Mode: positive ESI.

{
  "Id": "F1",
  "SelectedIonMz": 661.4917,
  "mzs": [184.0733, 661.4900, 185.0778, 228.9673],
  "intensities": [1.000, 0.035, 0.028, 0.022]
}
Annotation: Best ion formula, uncertain: C35H70N2O7P+. A better scan would help confirm this. Retention 4.9 min. Collision energy 23.
Assigned peaks: 661.4900 precursor; 184.0733 C5H15NO4P+

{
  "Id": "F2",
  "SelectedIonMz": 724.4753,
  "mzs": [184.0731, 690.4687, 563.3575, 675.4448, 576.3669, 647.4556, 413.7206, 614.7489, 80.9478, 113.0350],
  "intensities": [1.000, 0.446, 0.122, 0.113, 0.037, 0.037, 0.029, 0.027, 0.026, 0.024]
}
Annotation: Ranked ion formulas (unconfirmed): C41H67NNaO8+ (score 0.27, explains 81%). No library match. Retention 4.9 min. Collision energy 23.

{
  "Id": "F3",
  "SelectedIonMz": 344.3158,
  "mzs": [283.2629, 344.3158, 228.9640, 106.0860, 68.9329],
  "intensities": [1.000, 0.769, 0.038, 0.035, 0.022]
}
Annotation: Ion formula C20H42NO3+; adduct and structure open. A better scan would help confirm this. Retention 4.8 min. Collision energy 23.
Assigned peaks: 344.3158 precursor; 283.2629 C18H35O2+

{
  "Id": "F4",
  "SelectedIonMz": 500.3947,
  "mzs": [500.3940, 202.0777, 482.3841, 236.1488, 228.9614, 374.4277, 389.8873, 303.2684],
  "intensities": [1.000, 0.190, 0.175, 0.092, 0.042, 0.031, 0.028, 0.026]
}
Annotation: Best ion formula, uncertain: C28H54NO6+. Retention 5.0 min. Collision energy 23.

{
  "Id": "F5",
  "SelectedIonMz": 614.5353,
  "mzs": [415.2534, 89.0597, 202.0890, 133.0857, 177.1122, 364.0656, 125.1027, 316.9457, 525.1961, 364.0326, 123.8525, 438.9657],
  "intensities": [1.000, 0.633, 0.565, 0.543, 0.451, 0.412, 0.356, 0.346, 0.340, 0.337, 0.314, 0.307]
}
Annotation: Ion formula C36H72NO6+; adduct and structure open. A better scan would help confirm this. Some main peaks are unassigned, so the spectrum may be mixed. Retention 4.9 min. Collision energy 23.

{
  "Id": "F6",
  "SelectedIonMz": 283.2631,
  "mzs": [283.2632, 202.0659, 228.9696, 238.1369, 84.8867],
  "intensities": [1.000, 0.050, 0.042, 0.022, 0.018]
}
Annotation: Best ion formula, uncertain: C18H35O2+. Retention 4.9 min. Collision energy 23.

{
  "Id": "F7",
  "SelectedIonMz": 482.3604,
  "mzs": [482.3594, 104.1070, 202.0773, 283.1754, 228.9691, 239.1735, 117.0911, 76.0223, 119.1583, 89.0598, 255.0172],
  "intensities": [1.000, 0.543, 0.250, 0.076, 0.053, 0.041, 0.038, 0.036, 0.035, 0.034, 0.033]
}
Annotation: C24H53NO6P+; most likely C24H52NO6P as [M+H]+. No structure assigned. Retention 5.0 min. Collision energy 23.
Assigned peaks: 482.3594 precursor; 117.0911 C6H13O2+; 104.1070 C5H14NO+

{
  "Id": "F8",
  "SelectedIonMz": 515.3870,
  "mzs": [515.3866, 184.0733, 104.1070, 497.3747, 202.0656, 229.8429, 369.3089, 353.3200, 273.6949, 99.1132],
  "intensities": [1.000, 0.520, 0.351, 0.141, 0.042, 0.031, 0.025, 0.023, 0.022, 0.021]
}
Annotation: Ranked ion formulas (unconfirmed): C28H55N2O4S+ (score 0.76, explains 63%). Top candidate: [M+H]+ of C28H54N2O4S. If C28H55N2O4S+: assigned ions: 353.3200 C26H41+, 104.1070 C5H14NO+. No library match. Retention 4.9 min. Collision energy 23.

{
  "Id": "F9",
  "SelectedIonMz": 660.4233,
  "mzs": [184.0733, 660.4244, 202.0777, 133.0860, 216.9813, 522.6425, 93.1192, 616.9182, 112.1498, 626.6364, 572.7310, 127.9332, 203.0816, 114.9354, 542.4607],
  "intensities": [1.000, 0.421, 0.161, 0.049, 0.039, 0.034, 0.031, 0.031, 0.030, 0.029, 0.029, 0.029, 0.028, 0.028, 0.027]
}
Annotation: A weak lead: PS O-28:3, C34H62NO9P, [M+H]+. A better scan would help confirm this. Retention 4.9 min. Collision energy 23.
Assigned peaks: 660.4244 precursor; 184.0733 C5H15NO4P+

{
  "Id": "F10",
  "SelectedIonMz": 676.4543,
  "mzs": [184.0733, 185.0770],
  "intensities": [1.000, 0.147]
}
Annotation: Best ion formula, uncertain: C35H67NO9P+. Class: Glycerophospholipids. Retention 4.9 min. Collision energy 23.
Assigned peaks: 184.0733 C5H15NO4P+

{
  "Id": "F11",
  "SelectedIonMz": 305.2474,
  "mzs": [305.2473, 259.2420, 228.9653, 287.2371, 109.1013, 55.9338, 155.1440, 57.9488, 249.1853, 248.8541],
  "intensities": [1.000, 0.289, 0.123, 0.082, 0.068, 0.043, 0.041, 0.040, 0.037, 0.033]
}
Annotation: C20H33O2+; most likely C20H32O2 as [M+H]+. No structure assigned. Retention 5.0 min. Collision energy 23.
Assigned peaks: 305.2473 precursor; 287.2371 C20H31O+; 259.2420 C19H31+; 249.1853 C16H25O2+; 109.1013 C8H13+
Structure candidates for C20H32O2 [M+H]+, most likely first: 8-Abietenic acid, CC(C)C1CCC2=C(CCC3C(C)(C(=O)O)CCCC23C)C1: 0.18; Dihydroisopimaric acid, CCC1(C)CCC2C(=CCC3C(C)(C(=O)O)CCCC23C)C1: 0.04; CCC1(C)CCC2(C)C(CCC3C4(C)CCCC32OC4=O)C1: 0.03; something else: 0.75

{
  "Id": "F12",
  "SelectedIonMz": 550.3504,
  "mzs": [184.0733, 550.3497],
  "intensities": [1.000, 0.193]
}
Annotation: Ion formula C27H53NO8P+; adduct and structure open. Class: Glycerophospholipids. A better scan would help confirm this. Retention 4.9 min. Collision energy 23.
Assigned peaks: 550.3497 precursor; 184.0733 C5H15NO4P+
Structure candidates, most likely first: CCCCCCCCC=CCCCCCCCC(=O)OCC(COP(=O)(O)OCC[N+](C)(C)C)OC=O as [M+H]+: 0.08; CCCCCCCCC=CCCCCCCCC(=O)OC(COC=O)COP(=O)(O)OCC[N+](C)(C)C as [M]+: 0.06; something else: 0.86

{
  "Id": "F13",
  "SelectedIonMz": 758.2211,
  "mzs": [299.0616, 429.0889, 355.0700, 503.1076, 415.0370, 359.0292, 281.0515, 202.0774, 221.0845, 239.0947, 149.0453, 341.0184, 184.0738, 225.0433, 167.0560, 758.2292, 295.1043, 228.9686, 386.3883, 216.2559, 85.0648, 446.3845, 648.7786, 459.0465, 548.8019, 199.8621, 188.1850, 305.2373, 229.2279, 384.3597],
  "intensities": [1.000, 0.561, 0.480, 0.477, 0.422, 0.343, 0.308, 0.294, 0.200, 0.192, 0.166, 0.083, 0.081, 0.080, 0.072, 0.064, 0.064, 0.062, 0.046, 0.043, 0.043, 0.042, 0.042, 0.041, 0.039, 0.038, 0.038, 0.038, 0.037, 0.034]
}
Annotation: No confident formula. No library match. Retention 4.9 min. Collision energy 23.

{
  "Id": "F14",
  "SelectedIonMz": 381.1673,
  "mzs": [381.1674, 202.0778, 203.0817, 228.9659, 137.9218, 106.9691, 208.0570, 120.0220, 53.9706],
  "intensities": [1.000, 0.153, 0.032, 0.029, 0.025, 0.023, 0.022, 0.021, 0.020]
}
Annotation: Best ion formula, uncertain: C21H26NaO5+. This ion alone may not settle the call. Retention 5.0 min. Collision energy 23.

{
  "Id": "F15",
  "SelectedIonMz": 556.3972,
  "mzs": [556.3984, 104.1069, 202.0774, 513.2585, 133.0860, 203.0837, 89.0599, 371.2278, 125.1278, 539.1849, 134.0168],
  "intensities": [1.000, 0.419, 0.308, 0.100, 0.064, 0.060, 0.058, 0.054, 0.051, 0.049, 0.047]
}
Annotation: Ranked ion formulas (unconfirmed): C27H59NO8P+ (score 0.33, explains 54%). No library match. Retention 4.9 min. Collision energy 23.

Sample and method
Source: Homo sapiens
MS platform: Thermo Orbitrap Exploris 240
Preparation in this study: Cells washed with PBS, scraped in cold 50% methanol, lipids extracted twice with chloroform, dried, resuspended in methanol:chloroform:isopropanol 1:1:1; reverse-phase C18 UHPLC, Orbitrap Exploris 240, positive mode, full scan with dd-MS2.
Sample: material: cultured fibroblast cells; time: 72 hours post infection; treatment: mock infection; strain: HFF-hTERT fibroblasts; chromatography: Reversed phase; Phenomenex Kinetex C18 (100 x 2.1mm,2.6um)
Project: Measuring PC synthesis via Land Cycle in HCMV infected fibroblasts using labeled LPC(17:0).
